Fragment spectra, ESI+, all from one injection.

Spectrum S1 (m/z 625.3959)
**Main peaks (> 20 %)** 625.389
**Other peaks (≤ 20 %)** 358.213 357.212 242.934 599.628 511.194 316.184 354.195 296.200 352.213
Ion formula probably C32H58NaO10+. Another ion of the same compound would help confirm this. Elutes at 5.4 min.

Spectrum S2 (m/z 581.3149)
**Main peaks (> 20 %)** 581.309 [C35H41N4O4+ (precursor)]
**Other peaks (≤ 20 %)** 494.267 [C33H36NO3+ (loss of C2H5N3O)] 553.279 [C33H37N4O4+ (loss of C2H4)] 500.906 185.986 422.242 [C25H32N3O3+] 502.897 310.288 509.333 [C33H41N4O+ (loss of C2O3)] 421.241
Likely formula C35H40N4O4 ([M+H]+, ion C35H41N4O4+). This scan alone may not settle the call. Estimated probability 0.74. Elutes at 7.3 min.

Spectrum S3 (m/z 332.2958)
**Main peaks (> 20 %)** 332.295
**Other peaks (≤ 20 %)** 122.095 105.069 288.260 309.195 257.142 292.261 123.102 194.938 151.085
Tentatively phenylethylamide 331, CCCCCCCCCCCCCC(=O)NCCc1ccccc1 or a related isomer (C22H37NO, [M+H]+). Elutes at 8.6 min.

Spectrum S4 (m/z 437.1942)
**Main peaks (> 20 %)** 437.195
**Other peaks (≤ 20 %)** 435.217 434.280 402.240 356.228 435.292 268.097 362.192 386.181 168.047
Ion formula probably C24H30NaO6+. Another ion of the same compound would help confirm this. Elutes at 4.4 min.

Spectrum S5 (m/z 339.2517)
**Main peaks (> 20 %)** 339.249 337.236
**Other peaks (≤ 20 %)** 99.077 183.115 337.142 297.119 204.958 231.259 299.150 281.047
Ion formula probably C20H35O4+. This scan alone may not settle the call. Elutes at 5.7 min.

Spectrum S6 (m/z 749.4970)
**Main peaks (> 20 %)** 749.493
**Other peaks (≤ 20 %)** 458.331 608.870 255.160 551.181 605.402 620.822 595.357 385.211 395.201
Likely formula C40H66N6O6 ([M+Na]+, ion C40H66N6NaO6+). Class: Carboxylic acids and derivatives. Another ion of the same compound would help confirm this. Estimated probability 0.74. Elutes at 5.8 min.

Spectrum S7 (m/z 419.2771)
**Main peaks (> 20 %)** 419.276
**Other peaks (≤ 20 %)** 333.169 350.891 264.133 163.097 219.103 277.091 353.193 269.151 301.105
The ion is C23H40NaO5+. Another ion of the same compound would help confirm this. Elutes at 6.5 min.

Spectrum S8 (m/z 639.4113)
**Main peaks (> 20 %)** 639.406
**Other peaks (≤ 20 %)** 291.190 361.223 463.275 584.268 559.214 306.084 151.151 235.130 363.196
Ion formula probably C33H60NaO10+. Another ion of the same compound would help confirm this. Elutes at 6.2 min.

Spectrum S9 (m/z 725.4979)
**Main peaks (> 20 %)** 250.179 363.263 547.385 222.183
**Other peaks (≤ 20 %)** 251.185 548.391 364.266 264.169 708.468 [C40H62N5O6+ (loss of NH3)] 190.083 [C6H12N3O4+]
Ion formula probably C40H65N6O6+. This scan alone may not settle the call. Estimated probability 0.73. Elutes at 4.4 min.
Possible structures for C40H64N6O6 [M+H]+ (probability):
  24% Almiramide B, C#CCCCCC(C)C(=O)N(C)C(C(=O)N(C)C(C(=O)NC(C(=O)N(C)C(C)C(=O)N(C)C(Cc1ccccc1)C(N)=O)C(C)C)C(C)C)C(C)C
  76% none of these

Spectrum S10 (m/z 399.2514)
**Main peaks (> 20 %)** 199.072 [C6H16O5P+] 299.161 [C12H28O6P+] 399.248 [C18H40O7P+ (precursor)]
**Other peaks (≤ 20 %)** 385.189 348.276 343.203 300.164 199.108 [C7H20O4P+] 251.195 357.846
Tentatively Tri(butoxyethyl)phosphate, CCCCOCCOP(=O)(OCCOCCCC)OCCOCCCC or a related isomer (C18H39O7P, [M+H]+). Class: Organic phosphoric acids and derivatives. Estimated probability 0.56. Elutes at 5.7 min.
Possible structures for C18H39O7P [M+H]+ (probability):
  63% Tri(butoxyethyl)phosphate, CCCCOCCOP(=O)(OCCOCCCC)OCCOCCCC
  16% tris[1-(2-methylpropoxy)ethyl] phosphate, CC(C)COC(C)OP(=O)(OC(C)OCC(C)C)OC(C)OCC(C)C
  21% none of these

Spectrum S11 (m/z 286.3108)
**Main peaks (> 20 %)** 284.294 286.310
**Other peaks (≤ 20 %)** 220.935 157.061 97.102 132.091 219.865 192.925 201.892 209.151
The ion is C18H40NO+. This scan alone may not settle the call. Elutes at 8.9 min.

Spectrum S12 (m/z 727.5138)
**Main peaks (> 20 %)** 252.195 [C15H26NO2+] 365.278 549.398 253.201 224.200 [C14H26NO+]
**Other peaks (≤ 20 %)** 366.279 264.169 550.405 710.479 [C40H64N5O6+ (loss of NH3)] 464.347
Likely formula C40H66N6O6 ([M+H]+, ion C40H67N6O6+). Class: Carboxylic acids and derivatives. Estimated probability 0.79. Elutes at 5.9 min.
Possible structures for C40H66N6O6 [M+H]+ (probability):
  48% Almiramide C, C=CCCCCC(C)C(=O)N(C)C(C(=O)N(C)C(C(=O)NC(C(=O)N(C)C(C)C(=O)N(C)C(Cc1ccccc1)C(N)=O)C(C)C)C(C)C)C(C)C
  52% none of these

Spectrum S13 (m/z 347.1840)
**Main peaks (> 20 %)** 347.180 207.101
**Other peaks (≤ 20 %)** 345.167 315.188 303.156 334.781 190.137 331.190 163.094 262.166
Ion formula probably C18H28NaO5+. Another ion of the same compound would help confirm this. Elutes at 3.3 min.

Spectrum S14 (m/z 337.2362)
**Main peaks (> 20 %)** 235.130 [C14H19O3+] 337.233 [C20H33O4+ (precursor)]
**Other peaks (≤ 20 %)** 236.131 263.162 [C16H23O3+ (loss of C4H10O)] 319.224 [C20H31O3+ (loss of H2O)] 165.085 233.187 [C16H25O+] 335.194 320.222 280.143
Ion formula probably C20H33O4+. This scan alone may not settle the call. Estimated probability 0.78. Elutes at 7.5 min.

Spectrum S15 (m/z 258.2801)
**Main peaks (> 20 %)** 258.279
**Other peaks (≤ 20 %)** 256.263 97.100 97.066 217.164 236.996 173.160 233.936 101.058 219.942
Ion formula probably C16H36NO+. This scan alone may not settle the call. Elutes at 5.5 min.

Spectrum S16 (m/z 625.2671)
**Main peaks (> 20 %)** 625.261 [C35H37N4O7+ (precursor)]
**Other peaks (≤ 20 %)** 465.231 565.240 [C33H33N4O5+ (loss of C2H4O2)] 220.935 493.219 566.243 538.258 466.249 [C30H32N3O2+] 493.257 451.207
Likely formula C35H36N4O7 ([M+H]+, ion C35H37N4O7+). This scan alone may not settle the call. Estimated probability 0.84. Elutes at 8.1 min.

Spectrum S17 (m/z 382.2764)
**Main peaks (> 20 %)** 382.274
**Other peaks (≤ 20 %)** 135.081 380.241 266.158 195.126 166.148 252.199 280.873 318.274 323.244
Ion formula probably C20H41NNaO2S+. Another ion of the same compound would help confirm this. Elutes at 6.6 min.

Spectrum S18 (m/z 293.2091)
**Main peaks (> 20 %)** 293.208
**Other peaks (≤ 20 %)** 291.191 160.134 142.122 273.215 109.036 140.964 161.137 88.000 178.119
Ion formula probably C18H29O3+. This scan alone may not settle the call. Elutes at 5.4 min.

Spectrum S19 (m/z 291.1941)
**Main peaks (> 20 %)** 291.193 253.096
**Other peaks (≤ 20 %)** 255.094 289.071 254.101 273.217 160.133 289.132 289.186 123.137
Ion formula probably C18H27O3+. This scan alone may not settle the call. Elutes at 4.6 min.

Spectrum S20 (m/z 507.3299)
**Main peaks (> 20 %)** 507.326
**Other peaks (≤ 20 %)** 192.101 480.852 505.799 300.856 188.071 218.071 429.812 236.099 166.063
Ion formula probably C29H47O7+. This scan alone may not settle the call. Elutes at 6.3 min.

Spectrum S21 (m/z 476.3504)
**Main peaks (> 20 %)** 476.348 [C27H46N3O4+ (precursor)] 250.180 [C15H24NO2+] 363.266
**Other peaks (≤ 20 %)** 322.704 474.207 251.183 313.166 196.134 [C11H18NO2+] 364.265 [C25H34NO+] 222.185 [C14H24NO+]
Likely formula C27H45N3O4 ([M+H]+, ion C27H46N3O4+). This scan alone may not settle the call. Estimated probability 0.76. Elutes at 4.9 min.
Possible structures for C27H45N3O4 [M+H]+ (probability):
  15% C#CCCCCC(C)C(=O)N(C)C(C(=O)N(C)C(C(=O)N1CCCC1C(C)=O)C(C)C)C(C)C (in silico)
  85% none of these

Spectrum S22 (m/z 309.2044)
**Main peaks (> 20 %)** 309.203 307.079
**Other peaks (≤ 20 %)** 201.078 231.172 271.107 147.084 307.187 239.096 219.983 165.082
Ion formula probably C18H29O4+. This scan alone may not settle the call. Elutes at 3.5 min.

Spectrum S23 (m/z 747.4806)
**Main peaks (> 20 %)** 747.475 [C40H64N6NaO6+ (precursor)]
**Other peaks (≤ 20 %)** 456.314 498.304 457.324 745.334 382.219 147.982 157.101 [C12H13+] 412.216 191.099 [C6H12N6Na+]
Ion formula probably C40H64N6NaO6+. Another ion of the same compound would help confirm this. Estimated probability 0.69. Elutes at 4.4 min.

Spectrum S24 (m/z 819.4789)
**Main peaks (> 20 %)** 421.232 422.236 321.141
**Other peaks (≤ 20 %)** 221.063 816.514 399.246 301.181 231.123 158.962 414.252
Ion formula probably C36H78NaO14P2+. This scan alone may not settle the call. Estimated probability 0.89. Elutes at 5.7 min.

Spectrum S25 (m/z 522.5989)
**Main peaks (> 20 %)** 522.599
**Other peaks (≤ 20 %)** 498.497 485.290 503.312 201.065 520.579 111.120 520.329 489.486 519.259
Ion formula probably C36H76N+. This scan alone may not settle the call. Elutes at 8.6 min.

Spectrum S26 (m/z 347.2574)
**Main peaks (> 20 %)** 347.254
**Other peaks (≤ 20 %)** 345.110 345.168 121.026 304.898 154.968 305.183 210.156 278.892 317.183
Ion formula probably C22H35O3+. Another ion of the same compound would help confirm this. Elutes at 7.7 min.

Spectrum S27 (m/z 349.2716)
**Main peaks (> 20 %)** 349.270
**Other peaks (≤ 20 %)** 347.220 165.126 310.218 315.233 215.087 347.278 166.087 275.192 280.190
Ion formula probably C22H37O3+. This scan alone may not settle the call. Elutes at 8.2 min.

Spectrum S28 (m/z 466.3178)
**Main peaks (> 20 %)** 412.286 [C26H38NO3+ (loss of 3 H2O)] 430.295 [C26H40NO4+ (loss of 2 H2O)] 413.289 337.252 [C24H33O+] 431.299
**Other peaks (≤ 20 %)** 452.228 209.130 227.141 [C16H19O+] 319.241 [C24H31+] 338.252 [C16H36NO6+]
Likely glycocholic acid, CC(CCC(=O)NCC(=O)O)C1CCC2C3C(O)CC4CC(O)CCC4(C)C3CC(O)C12C (C26H43NO6, [M+H]+). Class: Steroids and steroid derivatives. Estimated probability 0.86. Elutes at 3.0 min.
Possible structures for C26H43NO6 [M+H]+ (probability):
  86% glycocholic acid, CC(CCC(=O)NCC(=O)O)C1CCC2C3C(O)CC4CC(O)CCC4(C)C3CC(O)C12C
  14% none of these

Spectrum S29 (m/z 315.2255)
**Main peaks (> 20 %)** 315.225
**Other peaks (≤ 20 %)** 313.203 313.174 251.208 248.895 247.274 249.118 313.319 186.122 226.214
Ion formula probably C14H32N2NaO4+. Another ion of the same compound would help confirm this. Elutes at 7.8 min.

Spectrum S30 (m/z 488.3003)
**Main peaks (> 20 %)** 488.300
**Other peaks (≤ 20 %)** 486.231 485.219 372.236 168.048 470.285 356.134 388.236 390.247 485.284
Ion formula probably C26H43NNaO6+. This scan alone may not settle the call. Elutes at 3.0 min.

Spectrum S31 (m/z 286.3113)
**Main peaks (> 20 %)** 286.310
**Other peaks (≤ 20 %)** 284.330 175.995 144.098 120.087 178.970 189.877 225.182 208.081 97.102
The ion is C18H40NO+. This scan alone may not settle the call. Elutes at 7.1 min.

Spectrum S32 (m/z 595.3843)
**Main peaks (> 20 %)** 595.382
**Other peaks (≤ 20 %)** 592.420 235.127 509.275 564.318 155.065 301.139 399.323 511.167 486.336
Ion formula probably C31H56NaO9+. Another ion of the same compound would help confirm this. Elutes at 6.3 min.

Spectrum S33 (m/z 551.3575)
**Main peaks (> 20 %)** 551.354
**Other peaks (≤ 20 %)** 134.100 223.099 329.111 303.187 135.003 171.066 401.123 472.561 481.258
Ion formula probably C29H52NaO8+. Another ion of the same compound would help confirm this. Elutes at 6.3 min.

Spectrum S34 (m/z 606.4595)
**Main peaks (> 20 %)** 250.179 [C15H24NO2+] 363.262 476.347
**Other peaks (≤ 20 %)** 251.181 222.185 [C14H24NO+] 477.350 589.425 364.264 590.434 478.349
Likely formula C33H59N5O5 ([M+H]+, ion C33H60N5O5+). This scan alone may not settle the call. Estimated probability 0.83. Elutes at 4.9 min.
Possible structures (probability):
  47% dragonamide B, C#CCCCCC(C)C(=O)N(C)C(C(=O)N(C)C(C(=O)N(C)C(C(=O)N(C)C(C(N)=O)C(C)C)C(C)C)C(C)C)C(C)C as [M+H]+
  5% C#CCCCCC(C)C(=O)N(C)C(C(=O)N(C)C(C(=O)N(C)C(C(=O)N1CCCC1C(C)=O)C(C)C)C(C)C)C(C)C as [M+NH4]+ (in silico)
  48% none of these

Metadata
Species: Cyanobacteria
Acquired on: maXis
Preparation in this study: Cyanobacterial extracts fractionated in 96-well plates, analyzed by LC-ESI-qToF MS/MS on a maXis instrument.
Method: LC-ESI-qToF MS/MS, maXis
Project: Cyanobacteria
